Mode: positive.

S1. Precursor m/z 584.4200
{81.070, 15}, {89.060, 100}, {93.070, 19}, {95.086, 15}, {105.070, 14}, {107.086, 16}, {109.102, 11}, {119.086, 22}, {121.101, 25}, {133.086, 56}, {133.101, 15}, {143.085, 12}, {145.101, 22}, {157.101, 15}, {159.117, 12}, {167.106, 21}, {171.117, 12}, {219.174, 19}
Fragments with one fitting formula: 171.117 C13H15+, 159.117 C12H15+, 157.101 C12H13+, 145.101 C11H13+, 143.085 C11H11+, 133.086 C6H13O3+, 121.101 C9H13+, 119.086 C9H11+, 109.102 C8H13+, 107.086 C8H11+, 105.070 C8H9+, 95.086 C7H11+, 93.070 C7H9+, 89.060 C4H9O2+, 81.070 C6H9+. No formula scored well. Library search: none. Observed at 54.9 min.

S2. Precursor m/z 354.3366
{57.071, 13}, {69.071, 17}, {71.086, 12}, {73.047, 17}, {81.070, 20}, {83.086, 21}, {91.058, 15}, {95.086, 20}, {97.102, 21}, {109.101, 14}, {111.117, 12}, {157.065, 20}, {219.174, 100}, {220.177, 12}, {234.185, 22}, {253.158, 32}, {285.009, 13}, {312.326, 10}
C22H44NO2+; most likely C22H40O2 as [M+NH4]+. No structure assigned. Much of the strong signal is not assigned to this ion. Observed at 54.9 min.

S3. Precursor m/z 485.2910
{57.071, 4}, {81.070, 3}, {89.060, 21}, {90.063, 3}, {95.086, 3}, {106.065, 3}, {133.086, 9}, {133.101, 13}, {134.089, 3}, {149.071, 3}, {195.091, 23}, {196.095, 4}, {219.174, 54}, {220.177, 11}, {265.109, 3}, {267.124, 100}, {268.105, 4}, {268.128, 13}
Fragments with one fitting formula: 133.101 C10H13+, 133.086 C6H13O3+, 89.060 C4H9O2+. No formula scored well. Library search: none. Observed at 54.9 min.

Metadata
Sample origin: Nelumbo nucifera
Acquired on: Q Exactive
Study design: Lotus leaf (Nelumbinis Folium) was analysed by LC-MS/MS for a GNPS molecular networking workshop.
Sample metadata: method: Q Exactive; material: leaf
Dataset: Workshop molecular network
Repository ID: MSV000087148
